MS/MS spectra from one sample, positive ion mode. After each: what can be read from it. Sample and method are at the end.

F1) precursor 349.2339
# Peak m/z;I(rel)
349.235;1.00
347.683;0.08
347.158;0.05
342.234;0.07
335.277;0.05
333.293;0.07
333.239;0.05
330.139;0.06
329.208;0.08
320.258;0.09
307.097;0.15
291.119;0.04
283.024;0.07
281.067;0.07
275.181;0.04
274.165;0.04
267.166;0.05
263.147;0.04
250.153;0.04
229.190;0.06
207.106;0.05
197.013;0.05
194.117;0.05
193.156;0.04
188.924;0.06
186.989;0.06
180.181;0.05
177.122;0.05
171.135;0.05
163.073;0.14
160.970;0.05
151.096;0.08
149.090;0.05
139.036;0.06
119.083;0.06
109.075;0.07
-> The ion is C19H34NaO4+. This ion alone may not settle the call. RT 5.7 min.

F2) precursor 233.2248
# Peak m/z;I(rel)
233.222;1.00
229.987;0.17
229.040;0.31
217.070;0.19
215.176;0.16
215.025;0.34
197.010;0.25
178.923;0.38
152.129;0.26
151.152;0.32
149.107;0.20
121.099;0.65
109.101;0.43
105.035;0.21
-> The ion is C17H29+. This scan alone may not settle the call. RT 5.7 min.

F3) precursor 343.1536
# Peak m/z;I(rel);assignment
164.079;0.10;
163.075;1.00;C10H11O2+
105.033;0.23;C7H5O+
-> Likely Di(propylene glycol) dibenzoate, CC(COCC(C)OC(=O)c1ccccc1)OC(=O)c1ccccc1 or a close isomer (C20H22O5, [M+H]+). RT 5.8 min.
Chance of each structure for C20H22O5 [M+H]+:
  Di(propylene glycol) dibenzoate, CC(COCC(C)OC(=O)c1ccccc1)OC(=O)c1ccccc1 (34%)
  2-(2-benzoyloxypropoxy)propyl benzoate, CC(COC(=O)c1ccccc1)OCC(C)OC(=O)c1ccccc1 (11%)
  3-(3-benzoyloxypropoxy)propyl benzoate, O=C(OCCCOCCCOC(=O)c1ccccc1)c1ccccc1 (10%)
  2-(1-benzoyloxypropan-2-yloxy)propyl benzoate, CC(COC(=O)c1ccccc1)OC(C)COC(=O)c1ccccc1 (9%)
  something else (36%)

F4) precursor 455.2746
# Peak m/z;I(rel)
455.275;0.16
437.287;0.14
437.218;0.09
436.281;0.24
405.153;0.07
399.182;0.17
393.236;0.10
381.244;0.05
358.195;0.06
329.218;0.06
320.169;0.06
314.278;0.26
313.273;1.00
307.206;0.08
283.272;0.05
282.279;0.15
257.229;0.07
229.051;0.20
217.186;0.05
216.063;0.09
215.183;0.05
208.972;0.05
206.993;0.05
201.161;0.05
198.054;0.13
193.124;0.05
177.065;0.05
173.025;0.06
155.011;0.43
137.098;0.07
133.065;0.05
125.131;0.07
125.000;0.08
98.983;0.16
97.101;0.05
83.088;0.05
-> Best ion formula, uncertain: C21H44O8P+. This scan alone may not settle the call. RT 5.7 min.

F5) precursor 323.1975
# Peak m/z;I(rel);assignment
323.195;0.15;C15H32O5P+ precursor
313.086;0.07;
267.136;0.16;C11H24O5P+
211.072;0.28;C7H16O5P+
193.064;0.10;
163.078;0.04;
155.012;0.19;
136.999;1.00;C3H6O4P+
105.032;0.05;C7H5O+
-> [M+H]+ of C15H31O5P, probably butyl 3-dibutoxyphosphorylpropanoate, CCCCOC(=O)CCP(=O)(OCCCC)OCCCC. RT 5.7 min.
Chance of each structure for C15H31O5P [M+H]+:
  butyl 3-dibutoxyphosphorylpropanoate, CCCCOC(=O)CCP(=O)(OCCCC)OCCCC (71%)
  something else (29%)

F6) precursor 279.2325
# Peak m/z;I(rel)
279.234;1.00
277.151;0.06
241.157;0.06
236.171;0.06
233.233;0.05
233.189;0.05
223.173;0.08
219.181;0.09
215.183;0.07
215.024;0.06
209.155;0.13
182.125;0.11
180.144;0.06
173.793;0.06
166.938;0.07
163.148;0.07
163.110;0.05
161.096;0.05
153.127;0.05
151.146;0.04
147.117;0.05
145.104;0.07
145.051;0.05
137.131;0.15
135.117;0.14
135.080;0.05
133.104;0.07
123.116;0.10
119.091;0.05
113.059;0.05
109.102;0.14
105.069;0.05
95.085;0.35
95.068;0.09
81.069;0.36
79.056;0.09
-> Small ions: 163.148 C12H19+, 147.117 C11H15+, 135.117 C10H15+, 135.080 C9H11O+, 123.116 C9H15+, 95.085 C7H11+, 81.069 C6H9+. No confident formula. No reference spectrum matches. RT 5.8 min.

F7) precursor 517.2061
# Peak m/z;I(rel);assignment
351.144;0.07;C18H23O7+
307.118;0.07;C16H19O6+
193.085;0.26;C11H13O3+
150.063;0.12;
149.059;1.00;C9H9O2+
105.032;0.05;
-> Likely formula C27H32O10 ([M+H]+, ion C27H33O10+). Likely class: Benzene and substituted derivatives. RT 5.7 min.
Chance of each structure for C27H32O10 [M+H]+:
  O=C(CCCC(=O)OCCOCCOC(=O)c1ccccc1)OCCOCCOC(=O)c1ccccc1 (in silico) (15%)
  CC(C)(C(=O)OCCOCCOC(=O)c1ccccc1)C(=O)OCCOCCOC(=O)c1ccccc1 (in silico) (3%)
  something else (82%)

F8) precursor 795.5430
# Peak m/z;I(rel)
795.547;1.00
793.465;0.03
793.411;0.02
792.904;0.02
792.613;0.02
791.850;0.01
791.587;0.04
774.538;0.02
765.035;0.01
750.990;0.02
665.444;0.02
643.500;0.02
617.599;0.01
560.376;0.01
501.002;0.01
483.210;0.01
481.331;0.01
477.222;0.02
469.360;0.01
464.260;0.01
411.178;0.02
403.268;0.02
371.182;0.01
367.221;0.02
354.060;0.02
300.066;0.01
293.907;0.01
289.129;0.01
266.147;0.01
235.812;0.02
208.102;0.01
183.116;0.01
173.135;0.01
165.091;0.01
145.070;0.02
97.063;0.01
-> Best ion formula, uncertain: C39H80NaO14+. This ion alone may not settle the call. RT 5.8 min.

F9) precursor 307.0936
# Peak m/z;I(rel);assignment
307.094;1.00;C17H16NaO4+ precursor
305.297;0.05;
305.225;0.03;
291.201;0.07;
257.162;0.02;
249.225;0.03;
238.109;0.02;
225.121;0.02;
215.031;0.02;C10H8NaO4+
205.201;0.03;
197.011;0.02;
193.125;0.02;
175.074;0.02;
165.091;0.06;C10H13O2+
164.081;0.07;
163.075;0.30;C10H11O2+
153.116;0.02;
137.007;0.03;
135.119;0.07;
122.106;0.03;
121.099;0.10;
111.079;0.02;
109.095;0.04;
107.086;0.03;C8H11+
106.038;0.05;
105.033;0.08;C7H5O+
97.104;0.03;
97.063;0.02;
95.086;0.13;C7H11+
93.071;0.03;
91.056;0.05;
89.060;0.02;
83.085;0.02;C6H11+
83.073;0.02;
81.069;0.07;C6H9+
79.054;0.07;C6H7+
-> Tentatively Flavokawain b, COc1cc(O)c(C(=O)C=Cc2ccccc2)c(OC)c1 (C17H16O4, [M+Na]+). RT 5.7 min.
Chance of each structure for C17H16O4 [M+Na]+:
  Flavokawain b, COc1cc(O)c(C(=O)C=Cc2ccccc2)c(OC)c1 (58%)
  Demethoxymatteucinol, Cc1c(O)c(C)c2c(c1O)C(=O)CC(c1ccccc1)O2 (4%)
  3-(3,4-dimethoxyphenyl)-1-(4-hydroxyphenyl)prop-2-en-1-one, COc1ccc(C=CC(=O)c2ccc(O)cc2)cc1OC (4%)
  something else (34%)

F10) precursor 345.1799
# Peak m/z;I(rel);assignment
345.180;1.00;C19H25N2O4+ precursor
332.114;0.01;
307.114;0.01;
305.168;0.01;
299.274;0.01;
290.127;0.03;C15H18N2O4+•
289.117;0.10;C15H17N2O4+
279.226;0.01;
273.081;0.01;
234.057;0.01;
233.054;0.03;C11H9N2O4+
215.044;0.01;C11H7N2O3+
196.150;0.01;
176.975;0.01;
174.944;0.01;
174.211;0.01;
164.081;0.02;
163.076;0.11;C10H11O2+
159.117;0.01;C12H15+
158.976;0.01;
145.070;0.01;
131.098;0.01;
124.043;0.01;
106.039;0.02;
105.034;0.02;
99.081;0.01;
95.040;0.01;
83.086;0.01;C6H11+
-> Likely formula C19H24N2O4 ([M+H]+, ion C19H25N2O4+). This scan alone may not settle the call. RT 5.7 min.

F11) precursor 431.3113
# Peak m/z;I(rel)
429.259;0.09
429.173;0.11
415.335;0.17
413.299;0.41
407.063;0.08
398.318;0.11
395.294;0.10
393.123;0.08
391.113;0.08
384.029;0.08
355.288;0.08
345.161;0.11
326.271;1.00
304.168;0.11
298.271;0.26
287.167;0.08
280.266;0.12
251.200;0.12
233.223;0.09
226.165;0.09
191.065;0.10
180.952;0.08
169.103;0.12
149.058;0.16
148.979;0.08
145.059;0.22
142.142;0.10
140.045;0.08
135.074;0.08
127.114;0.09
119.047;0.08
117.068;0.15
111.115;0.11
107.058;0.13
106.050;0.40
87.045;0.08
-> Best ion formula, uncertain: C22H43N2O6+. This scan alone may not settle the call. RT 5.8 min.

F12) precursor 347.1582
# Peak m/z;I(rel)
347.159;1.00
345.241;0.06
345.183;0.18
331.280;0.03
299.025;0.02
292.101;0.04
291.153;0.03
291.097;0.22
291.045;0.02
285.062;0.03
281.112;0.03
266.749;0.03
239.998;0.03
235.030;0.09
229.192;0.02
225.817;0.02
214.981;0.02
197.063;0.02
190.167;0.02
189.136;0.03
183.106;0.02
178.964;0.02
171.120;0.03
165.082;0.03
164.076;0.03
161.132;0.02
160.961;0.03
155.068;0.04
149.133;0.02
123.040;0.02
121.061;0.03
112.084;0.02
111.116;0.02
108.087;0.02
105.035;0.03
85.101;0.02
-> Best ion formula, uncertain: C14H29NaO6P+. This scan alone may not settle the call. RT 5.8 min.

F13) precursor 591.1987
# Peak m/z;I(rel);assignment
309.097;0.05;
308.099;0.15;
307.093;1.00;C17H16NaO4+
163.077;0.11;
-> Best ion formula, uncertain: C34H32NaO8+. This scan alone may not settle the call. RT 5.7 min.

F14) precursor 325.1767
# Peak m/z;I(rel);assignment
325.175;0.12;C14H30O6P+ precursor
323.196;0.05;
303.030;0.05;
269.115;0.09;C10H22O6P+
267.149;0.05;
214.058;0.08;
213.053;0.76;C6H14O6P+
211.076;0.07;
201.018;0.04;
174.994;0.06;
156.989;1.00;C2H6O6P+
156.879;0.05;
143.106;0.05;C8H15O2+
138.979;0.37;C2H4O5P+
136.999;0.17;C3H6O4P+
121.103;0.05;
98.983;0.08;H4O4P+
-> Likely formula C14H29O6P ([M+H]+, ion C14H30O6P+). This scan alone may not settle the call. RT 5.8 min.

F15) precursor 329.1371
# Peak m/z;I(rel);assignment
164.079;0.09;
163.075;1.00;C10H11O2+
150.060;0.05;
149.059;0.91;C9H9O2+
120.053;0.09;
119.048;0.47;C8H7O+
105.033;0.04;C7H5O+
-> Tentatively 2-(2-benzoyloxyethoxy)ethyl 4-methylbenzoate, Cc1ccc(C(=O)OCCOCCOC(=O)c2ccccc2)cc1 (C19H20O5, [M+H]+). RT 5.6 min.
Chance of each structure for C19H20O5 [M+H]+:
  2-(2-benzoyloxyethoxy)ethyl 4-methylbenzoate, Cc1ccc(C(=O)OCCOCCOC(=O)c2ccccc2)cc1 (62%)
  something else (38%)

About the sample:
Source: Homo sapiens
Acquired on: maXis
Material: feces
Dataset: Danone fermentation study
